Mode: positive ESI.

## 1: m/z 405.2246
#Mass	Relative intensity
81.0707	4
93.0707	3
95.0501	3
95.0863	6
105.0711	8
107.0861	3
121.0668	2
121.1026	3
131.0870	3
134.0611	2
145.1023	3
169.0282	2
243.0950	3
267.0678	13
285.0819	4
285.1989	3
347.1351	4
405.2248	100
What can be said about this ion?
Ion formula probably C21H34NaO6+. This scan alone may not settle the call. tR 4.7 min.

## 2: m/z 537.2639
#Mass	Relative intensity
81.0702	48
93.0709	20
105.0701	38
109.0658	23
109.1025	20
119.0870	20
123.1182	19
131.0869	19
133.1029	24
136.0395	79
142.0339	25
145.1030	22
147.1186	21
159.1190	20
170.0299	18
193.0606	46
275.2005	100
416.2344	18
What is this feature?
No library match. Formula: undetermined. Small ions: 105.0701 C8H9+, 81.0702 C6H9+. tR 4.6 min.

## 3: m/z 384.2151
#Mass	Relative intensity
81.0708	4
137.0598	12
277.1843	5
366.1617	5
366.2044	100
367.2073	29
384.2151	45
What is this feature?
C21H31NNaO4+; most likely C21H31NO4 as [M+Na]+. No structure assigned. tR 4.6 min.
Peaks:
  137.0598: C8H9O2+
  366.2044: C21H29NNaO3+ (loss of H2O)
  384.2151: C21H31NNaO4+ precursor

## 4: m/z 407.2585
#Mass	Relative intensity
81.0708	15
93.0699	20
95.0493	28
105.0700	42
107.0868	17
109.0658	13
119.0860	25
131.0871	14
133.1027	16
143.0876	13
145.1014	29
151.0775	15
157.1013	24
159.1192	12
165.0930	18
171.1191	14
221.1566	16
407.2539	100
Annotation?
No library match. Formula: undetermined. Small ions: 157.1013 C12H13+, 145.1014 C11H13+, 119.0860 C9H11+, 105.0700 C8H9+, 95.0493 C6H7O+, 93.0699 C7H9+. tR 4.5 min.

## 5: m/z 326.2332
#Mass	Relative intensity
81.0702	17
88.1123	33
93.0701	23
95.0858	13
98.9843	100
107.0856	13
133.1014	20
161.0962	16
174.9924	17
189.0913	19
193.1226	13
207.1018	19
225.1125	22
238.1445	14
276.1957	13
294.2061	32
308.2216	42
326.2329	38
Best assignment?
C18H32NO4+; most likely C18H31NO4 as [M+H]+. No structure assigned. tR 4.6 min.
Peaks:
  81.0702: C6H9+
  88.1123: C5H14N+
  93.0701: C7H9+
  95.0858: C7H11+
  107.0856: C8H11+
  133.1014: C10H13+ (loss of C8H19NO4)
  161.0962: C11H13O+ (loss of C7H19NO3)
  193.1226: C12H17O2+ (loss of C6H15NO2)
  225.1125: C12H17O4+ (loss of C6H15N)
  238.1445: C13H20NO3+ (loss of C5H12O)
  276.1957: C17H26NO2+ (loss of CH6O2)
  294.2061: C17H28NO3+ (loss of CH4O)
  308.2216: C18H30NO3+ (loss of H2O)
  326.2329: C18H32NO4+ precursor

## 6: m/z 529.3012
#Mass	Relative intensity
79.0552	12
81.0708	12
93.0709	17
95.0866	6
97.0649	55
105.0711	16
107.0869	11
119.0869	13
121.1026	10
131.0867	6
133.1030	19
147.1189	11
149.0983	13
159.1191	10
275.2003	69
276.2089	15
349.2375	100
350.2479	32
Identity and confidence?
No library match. Formula: undetermined. Neutral losses: C6H12O6 to 349.2375. Small ions: 97.0649 C6H9O+. tR 4.4 min.

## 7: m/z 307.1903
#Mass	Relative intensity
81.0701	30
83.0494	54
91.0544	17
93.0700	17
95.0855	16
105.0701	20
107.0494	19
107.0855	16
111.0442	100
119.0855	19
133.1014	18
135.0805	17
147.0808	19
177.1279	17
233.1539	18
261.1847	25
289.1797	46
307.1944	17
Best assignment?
Tentatively the lipid FA 18:5;O2 (C18H26O4, [M+H]+). tR 4.7 min.
Peaks:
  81.0701: C6H9+
  83.0494: C5H7O+
  91.0544: C7H7+
  93.0700: C7H9+
  95.0855: C7H11+
  105.0701: C8H9+
  107.0494: C7H7O+
  107.0855: C8H11+
  111.0442: C6H7O2+ (loss of C12H20O2)
  119.0855: C9H11+ (loss of C9H16O4)
  133.1014: C10H13+ (loss of C8H14O4)
  135.0805: C9H11O+ (loss of C9H16O3)
  147.0808: C10H11O+ (loss of C8H16O3)
  177.1279: C12H17O+ (loss of C6H10O3)
  233.1539: C15H21O2+ (loss of C3H6O2)
  261.1847: C17H25O2+ (loss of CH2O2)
  289.1797: C18H25O3+ (loss of H2O)

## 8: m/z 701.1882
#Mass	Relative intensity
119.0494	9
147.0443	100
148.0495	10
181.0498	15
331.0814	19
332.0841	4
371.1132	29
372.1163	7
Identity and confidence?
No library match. Tentative formulas, best first: C28H38NaO19+ (score 0.41, explains 97%). tR 4.6 min.

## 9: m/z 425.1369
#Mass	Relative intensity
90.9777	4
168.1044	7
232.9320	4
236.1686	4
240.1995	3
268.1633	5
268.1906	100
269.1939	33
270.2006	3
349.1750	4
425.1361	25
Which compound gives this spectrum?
Ion formula probably C22H26KO6+. This ion alone may not settle the call. Much of the strong signal is not assigned to this ion. tR 4.4 min.

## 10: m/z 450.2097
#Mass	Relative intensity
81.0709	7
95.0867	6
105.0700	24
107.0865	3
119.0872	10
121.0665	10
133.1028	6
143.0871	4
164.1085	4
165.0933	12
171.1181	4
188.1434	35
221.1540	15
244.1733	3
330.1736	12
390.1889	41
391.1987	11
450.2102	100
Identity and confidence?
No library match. Formula: undetermined. Neutral losses: C2H4O2 to 390.1889. Small ions: 105.0700 C8H9+. tR 4.5 min.

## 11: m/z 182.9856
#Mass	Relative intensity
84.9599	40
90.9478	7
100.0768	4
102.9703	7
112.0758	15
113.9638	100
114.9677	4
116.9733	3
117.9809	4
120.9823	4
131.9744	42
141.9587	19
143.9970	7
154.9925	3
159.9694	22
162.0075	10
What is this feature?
Reads as inorganic or metal-containing ion. tR 4.5 min.

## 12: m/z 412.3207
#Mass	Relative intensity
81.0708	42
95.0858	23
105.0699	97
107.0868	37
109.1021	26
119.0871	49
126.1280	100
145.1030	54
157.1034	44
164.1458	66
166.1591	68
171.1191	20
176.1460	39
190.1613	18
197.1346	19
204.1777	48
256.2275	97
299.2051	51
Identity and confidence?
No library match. Tentative formulas, best first: C27H42NO2+ (score 0.11, explains 33%). Small ions: 166.1591 C11H20N+, 126.1280 C8H16N+, 105.0699 C8H9+, 95.0858 C7H11+. tR 4.5 min.

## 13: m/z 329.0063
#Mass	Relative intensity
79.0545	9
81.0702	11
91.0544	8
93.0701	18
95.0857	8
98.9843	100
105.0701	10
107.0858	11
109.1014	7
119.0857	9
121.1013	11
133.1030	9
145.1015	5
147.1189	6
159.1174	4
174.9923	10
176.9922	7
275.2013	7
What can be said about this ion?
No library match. Formula: undetermined. Small ions: 121.1013 C9H13+, 119.0857 C9H11+, 109.1014 C8H13+, 107.0858 C8H11+, 105.0701 C8H9+, 95.0857 C7H11+, 93.0701 C7H9+, 91.0544 C7H7+, 81.0702 C6H9+, 79.0545 C6H7+. tR 4.6 min.

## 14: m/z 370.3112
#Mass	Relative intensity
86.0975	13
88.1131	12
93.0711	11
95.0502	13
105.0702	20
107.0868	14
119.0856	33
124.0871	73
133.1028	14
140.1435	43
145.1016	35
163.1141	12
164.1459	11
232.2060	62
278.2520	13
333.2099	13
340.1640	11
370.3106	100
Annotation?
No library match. Formula: undetermined. Small ions: 145.1016 C11H13+, 140.1435 C9H18N+, 124.0871 C6H10N3+, 119.0856 C9H11+, 105.0702 C8H9+. tR 4.5 min.

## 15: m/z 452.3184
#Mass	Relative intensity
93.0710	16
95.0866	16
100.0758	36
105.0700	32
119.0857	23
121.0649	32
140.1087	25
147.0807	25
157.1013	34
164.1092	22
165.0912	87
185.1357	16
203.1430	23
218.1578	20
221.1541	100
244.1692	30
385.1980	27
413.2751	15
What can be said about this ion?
Ion formula probably C29H42NO3+. This scan alone may not settle the call. tR 4.4 min.
Peaks:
  95.0866: C7H11+
  100.0758: C5H10NO+
  105.0700: C8H9+
  119.0857: C9H11+
  121.0649: C8H9O+
  147.0807: C10H11O+
  157.1013: C12H13+
  165.0912: C10H13O2+
  203.1430: C14H19O+
  221.1541: C14H21O2+
  244.1692: C16H22NO+

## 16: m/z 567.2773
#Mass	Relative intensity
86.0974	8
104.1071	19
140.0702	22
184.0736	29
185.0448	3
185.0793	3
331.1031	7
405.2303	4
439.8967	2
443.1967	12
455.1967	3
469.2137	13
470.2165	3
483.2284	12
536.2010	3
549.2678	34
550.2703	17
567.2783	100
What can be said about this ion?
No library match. Formula: undetermined. Neutral losses: H2O to 549.2678. Small ions: 104.1071 C5H14NO+. Possible markers: 104.1071 (choline). tR 4.4 min.

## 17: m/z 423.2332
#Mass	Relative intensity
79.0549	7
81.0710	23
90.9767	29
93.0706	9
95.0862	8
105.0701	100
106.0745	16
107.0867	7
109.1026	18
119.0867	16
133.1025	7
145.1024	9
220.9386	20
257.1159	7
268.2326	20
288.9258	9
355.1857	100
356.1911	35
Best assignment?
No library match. Formula: undetermined. Small ions: 105.0701 C8H9+, 95.0862 C7H11+, 93.0706 C7H9+, 79.0549 C6H7+. tR 4.7 min.

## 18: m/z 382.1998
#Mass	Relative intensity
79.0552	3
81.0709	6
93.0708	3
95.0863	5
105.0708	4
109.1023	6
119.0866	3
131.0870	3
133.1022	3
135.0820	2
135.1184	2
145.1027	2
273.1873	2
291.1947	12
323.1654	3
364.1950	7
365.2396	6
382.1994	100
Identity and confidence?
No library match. Formula: undetermined. Small ions: 95.0863 C7H11+. tR 4.7 min.

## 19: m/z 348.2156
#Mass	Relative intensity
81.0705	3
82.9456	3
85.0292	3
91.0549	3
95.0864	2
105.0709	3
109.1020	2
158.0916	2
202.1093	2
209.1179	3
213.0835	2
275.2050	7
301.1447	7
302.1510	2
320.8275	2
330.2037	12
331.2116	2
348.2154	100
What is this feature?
Ion formula probably C18H31NNaO4+. This scan alone may not settle the call. tR 4.7 min.

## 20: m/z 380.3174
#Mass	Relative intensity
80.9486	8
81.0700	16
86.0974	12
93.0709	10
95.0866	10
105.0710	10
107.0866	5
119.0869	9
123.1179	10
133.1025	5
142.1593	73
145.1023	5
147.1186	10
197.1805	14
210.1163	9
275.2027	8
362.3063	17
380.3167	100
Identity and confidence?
Ion formula probably C23H42NO3+. This scan alone may not settle the call. tR 4.4 min.
Peaks:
  81.0700: C6H9+
  86.0974: C5H12N+
  93.0709: C7H9+
  95.0866: C7H11+
  123.1179: C9H15+
  142.1593: C9H20N+
  362.3063: C23H40NO2+ (loss of H2O)
  380.3167: C23H42NO3+ precursor

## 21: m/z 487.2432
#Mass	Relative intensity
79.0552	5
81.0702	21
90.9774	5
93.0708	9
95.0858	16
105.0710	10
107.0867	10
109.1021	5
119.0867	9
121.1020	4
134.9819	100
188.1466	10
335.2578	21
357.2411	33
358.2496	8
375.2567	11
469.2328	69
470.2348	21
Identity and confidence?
Ion formula probably C22H41NaO8P+. tR 4.5 min.
Peaks:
  79.0552: C6H7+
  81.0702: C6H9+
  93.0708: C7H9+
  95.0858: C7H11+
  109.1021: C8H13+
  121.1020: C9H13+
  134.9819: CH5NaO4P+
  335.2578: C21H35O3+ (loss of CH6NaO5P)
  469.2328: C22H39NaO7P+ (loss of H2O)

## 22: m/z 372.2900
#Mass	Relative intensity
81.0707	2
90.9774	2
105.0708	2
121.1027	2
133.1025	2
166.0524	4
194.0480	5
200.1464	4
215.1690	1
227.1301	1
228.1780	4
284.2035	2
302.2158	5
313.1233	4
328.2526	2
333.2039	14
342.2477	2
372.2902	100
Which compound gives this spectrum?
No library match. Formula: undetermined. Small ions: 105.0708 C8H9+, 81.0707 C6H9+. tR 4.7 min.

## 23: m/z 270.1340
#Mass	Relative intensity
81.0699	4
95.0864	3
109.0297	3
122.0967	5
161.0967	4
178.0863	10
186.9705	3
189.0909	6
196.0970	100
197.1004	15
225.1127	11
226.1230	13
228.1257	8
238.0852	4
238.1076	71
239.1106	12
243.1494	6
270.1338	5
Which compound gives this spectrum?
Ion formula probably C13H20NO5+. tR 4.6 min.
Peaks:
  122.0967: C8H12N+ (loss of C5H8O5)
  161.0967: C11H13O+ (loss of C2H7NO4)
  178.0863: C10H12NO2+ (loss of C3H8O3)
  189.0909: C12H13O2+ (loss of CH7NO3)
  196.0970: C10H14NO3+ (loss of C3H6O2)
  225.1127: C12H17O4+ (loss of CH3NO)
  238.1076: C12H16NO4+ (loss of CH4O)
  270.1338: C13H20NO5+ precursor

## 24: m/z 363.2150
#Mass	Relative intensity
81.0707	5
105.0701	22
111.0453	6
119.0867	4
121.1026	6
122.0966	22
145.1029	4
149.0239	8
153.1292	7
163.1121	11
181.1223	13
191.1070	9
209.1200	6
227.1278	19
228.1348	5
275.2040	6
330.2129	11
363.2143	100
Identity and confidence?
C19H32NaO5+; most likely C19H32O5 as [M+Na]+. No structure assigned. This scan alone may not settle the call. tR 4.6 min.
Peaks:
  81.0707: C6H9+
  105.0701: C8H9+
  149.0239: C8H5O3+
  163.1121: C11H15O+
  181.1223: C11H17O2+ (loss of C8H15NaO3)
  191.1070: C12H15O2+ (loss of C7H17NaO3)
  227.1278: C12H19O4+ (loss of C7H13NaO)
  363.2143: C19H32NaO5+ precursor

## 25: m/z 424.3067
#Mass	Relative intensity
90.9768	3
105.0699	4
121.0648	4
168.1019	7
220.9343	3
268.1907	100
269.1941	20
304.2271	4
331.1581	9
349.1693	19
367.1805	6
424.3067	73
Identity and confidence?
Ion formula probably C24H42NO5+. This ion alone may not settle the call. tR 4.6 min.
Peaks:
  121.0648: C8H9O+
  168.1019: C9H14NO2+
  268.1907: C15H26NO3+ (loss of C9H16O2)
  424.3067: C24H42NO5+ precursor

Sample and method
Species: Zea mays
Acquired on: Q-Exactive
Preparation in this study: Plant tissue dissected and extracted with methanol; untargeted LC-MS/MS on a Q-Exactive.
Material: corn plant tissue
Extract: methanol
Treatment: untreated control
Data set: Corn-Bacillus Interaction V
Keywords: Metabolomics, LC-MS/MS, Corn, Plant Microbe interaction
